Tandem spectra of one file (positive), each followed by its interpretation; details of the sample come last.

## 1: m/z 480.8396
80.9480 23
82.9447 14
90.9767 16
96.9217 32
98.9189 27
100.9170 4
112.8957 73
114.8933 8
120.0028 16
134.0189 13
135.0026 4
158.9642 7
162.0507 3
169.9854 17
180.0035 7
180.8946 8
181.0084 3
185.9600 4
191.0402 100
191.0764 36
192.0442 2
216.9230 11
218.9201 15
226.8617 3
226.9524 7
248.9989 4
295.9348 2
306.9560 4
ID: Likely inorganic or metal-containing ion. (p = 0.65). RT = 15 s

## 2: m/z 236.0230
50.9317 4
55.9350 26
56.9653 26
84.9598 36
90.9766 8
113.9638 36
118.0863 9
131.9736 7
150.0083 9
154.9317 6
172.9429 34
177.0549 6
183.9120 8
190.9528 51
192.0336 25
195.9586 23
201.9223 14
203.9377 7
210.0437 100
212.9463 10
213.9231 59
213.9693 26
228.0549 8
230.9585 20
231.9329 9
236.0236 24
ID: Likely inorganic or metal-containing ion. (p = 0.80). RT = 90 s

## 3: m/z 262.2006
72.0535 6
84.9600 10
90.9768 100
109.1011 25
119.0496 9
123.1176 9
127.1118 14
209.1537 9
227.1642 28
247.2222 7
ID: Tentative composition C13H28NO4+. This scan alone may not settle the call. Some main peaks are unassigned, so the spectrum may be mixed. RT = 182 s

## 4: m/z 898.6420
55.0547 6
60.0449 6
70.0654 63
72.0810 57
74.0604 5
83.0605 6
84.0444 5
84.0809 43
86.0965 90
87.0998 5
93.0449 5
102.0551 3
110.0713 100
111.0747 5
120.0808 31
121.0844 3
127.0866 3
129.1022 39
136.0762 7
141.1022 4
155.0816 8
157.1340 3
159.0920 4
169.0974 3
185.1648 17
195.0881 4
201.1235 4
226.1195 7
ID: Fragments with one fitting formula: 155.0816 C7H11N2O2+, 129.1022 C6H13N2O+, 120.0808 C8H10N+, 110.0713 C5H8N3+, 86.0965 C5H12N+, 84.0809 C5H10N+, 72.0810 C4H10N+, 70.0654 C4H8N+. RT = 260 s

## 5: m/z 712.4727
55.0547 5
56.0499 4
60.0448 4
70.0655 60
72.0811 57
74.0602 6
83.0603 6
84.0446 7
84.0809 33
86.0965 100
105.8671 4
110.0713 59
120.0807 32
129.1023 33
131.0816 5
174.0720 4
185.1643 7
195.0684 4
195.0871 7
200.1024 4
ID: Formula candidates: C37H66N3O10+ (score 0.14, explains 92%). Fragments with one fitting formula: 129.1023 C6H13N2O+, 120.0807 C8H10N+, 110.0713 C5H8N3+, 86.0965 C5H12N+, 84.0809 C5H10N+, 84.0446 C4H6NO+, 72.0811 C4H10N+, 70.0655 C4H8N+. RT = 268 s

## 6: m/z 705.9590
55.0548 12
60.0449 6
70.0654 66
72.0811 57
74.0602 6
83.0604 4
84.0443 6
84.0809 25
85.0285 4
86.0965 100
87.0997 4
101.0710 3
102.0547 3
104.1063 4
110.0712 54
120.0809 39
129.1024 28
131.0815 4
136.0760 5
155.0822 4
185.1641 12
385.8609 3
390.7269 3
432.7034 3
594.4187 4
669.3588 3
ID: Fragments with one fitting formula: 129.1024 C6H13N2O+, 120.0809 C8H10N+, 110.0712 C5H8N3+, 86.0965 C5H12N+, 84.0809 C5H10N+, 72.0811 C4H10N+, 70.0654 C4H8N+, 55.0548 C4H7+. RT = 270 s

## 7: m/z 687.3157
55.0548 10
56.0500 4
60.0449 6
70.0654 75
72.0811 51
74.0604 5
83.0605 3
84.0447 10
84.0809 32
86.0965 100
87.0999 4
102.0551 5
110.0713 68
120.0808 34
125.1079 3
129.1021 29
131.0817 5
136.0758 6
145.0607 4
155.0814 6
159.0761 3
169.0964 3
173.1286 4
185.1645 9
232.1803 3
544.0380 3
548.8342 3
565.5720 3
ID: Fragments with one fitting formula: 129.1021 C6H13N2O+, 120.0808 C8H10N+, 110.0713 C5H8N3+, 86.0965 C5H12N+, 84.0809 C5H10N+, 72.0811 C4H10N+, 70.0654 C4H8N+, 55.0548 C4H7+. RT = 271 s

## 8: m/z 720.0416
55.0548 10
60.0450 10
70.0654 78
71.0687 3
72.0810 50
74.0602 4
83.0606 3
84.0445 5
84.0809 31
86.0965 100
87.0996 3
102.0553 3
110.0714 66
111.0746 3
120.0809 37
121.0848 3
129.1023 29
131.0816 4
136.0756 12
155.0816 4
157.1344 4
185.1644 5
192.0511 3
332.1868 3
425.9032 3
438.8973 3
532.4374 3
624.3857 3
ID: Fragments with one fitting formula: 136.0756 C8H10NO+, 129.1023 C6H13N2O+, 120.0809 C8H10N+, 110.0714 C5H8N3+, 86.0965 C5H12N+, 84.0809 C5H10N+, 72.0810 C4H10N+, 70.0654 C4H8N+. RT = 273 s

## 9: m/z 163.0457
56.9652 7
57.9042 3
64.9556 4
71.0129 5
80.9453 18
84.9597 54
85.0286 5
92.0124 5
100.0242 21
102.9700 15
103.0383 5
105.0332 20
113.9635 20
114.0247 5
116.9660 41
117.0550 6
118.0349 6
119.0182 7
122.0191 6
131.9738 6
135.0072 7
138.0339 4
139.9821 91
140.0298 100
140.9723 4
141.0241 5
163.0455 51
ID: Fragments with one fitting formula: 85.0286 C4H5O2+. RT = 312 s

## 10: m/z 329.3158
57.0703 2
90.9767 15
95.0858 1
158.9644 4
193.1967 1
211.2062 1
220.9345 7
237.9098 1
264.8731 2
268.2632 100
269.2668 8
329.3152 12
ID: Tentative composition C19H41N2O2+. This spectrum alone may not be enough to confirm it. (p = 0.70). RT = 344 s.
Ranked candidates for C19H40N2O2 [M+H]+: N,N-dimethyl-3-(tetradecanoylamino)propan-1-amine oxide, CCCCCCCCCCCCCC(=O)NCCC[N+](C)(C)[O-] (0.29); not listed (0.71)

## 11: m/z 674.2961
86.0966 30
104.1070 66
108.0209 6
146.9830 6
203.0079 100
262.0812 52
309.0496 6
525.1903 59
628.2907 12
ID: Precursor loses CH2O2 to 628.2907. Fragments with one fitting formula: 104.1070 C5H14NO+, 86.0966 C5H12N+. RT = 389 s

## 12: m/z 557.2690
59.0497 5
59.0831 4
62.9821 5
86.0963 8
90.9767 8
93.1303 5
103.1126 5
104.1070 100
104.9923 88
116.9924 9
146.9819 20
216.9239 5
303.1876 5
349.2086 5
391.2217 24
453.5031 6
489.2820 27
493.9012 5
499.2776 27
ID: Fragments with one fitting formula: 104.1070 C5H14NO+, 86.0963 C5H12N+. RT = 402 s

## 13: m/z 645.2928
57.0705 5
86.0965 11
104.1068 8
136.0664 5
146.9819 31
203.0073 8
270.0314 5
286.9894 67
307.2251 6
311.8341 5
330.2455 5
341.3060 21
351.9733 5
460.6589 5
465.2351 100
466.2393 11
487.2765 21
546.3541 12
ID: Fragments with one fitting formula: 104.1068 C5H14NO+, 86.0965 C5H12N+. RT = 406 s

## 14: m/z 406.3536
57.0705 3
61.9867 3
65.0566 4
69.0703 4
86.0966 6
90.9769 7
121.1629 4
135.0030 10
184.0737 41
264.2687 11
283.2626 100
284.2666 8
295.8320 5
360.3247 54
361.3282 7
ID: Formula candidates: C22H48NO5+ (score 0.14, explains 42%). Fragments with one fitting formula: 86.0966 C5H12N+. RT = 499 s

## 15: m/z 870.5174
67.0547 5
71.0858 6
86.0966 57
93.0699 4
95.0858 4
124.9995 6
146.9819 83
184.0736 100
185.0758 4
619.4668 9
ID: Fragments with one fitting formula: 86.0966 C5H12N+, 71.0858 C5H11+. RT = 503 s

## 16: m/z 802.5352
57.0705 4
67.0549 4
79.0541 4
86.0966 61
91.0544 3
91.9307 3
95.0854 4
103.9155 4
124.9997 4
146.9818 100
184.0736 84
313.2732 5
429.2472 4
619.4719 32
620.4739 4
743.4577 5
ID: Fragments: 313.2732 C19H37O3+, 146.9818 C2H5NaO4P+, 86.0966 C5H12N+. Composition C44H78NNaO8P+; not identified further. Class: Glycerophospholipids. (p = 0.97). RT = 551 s
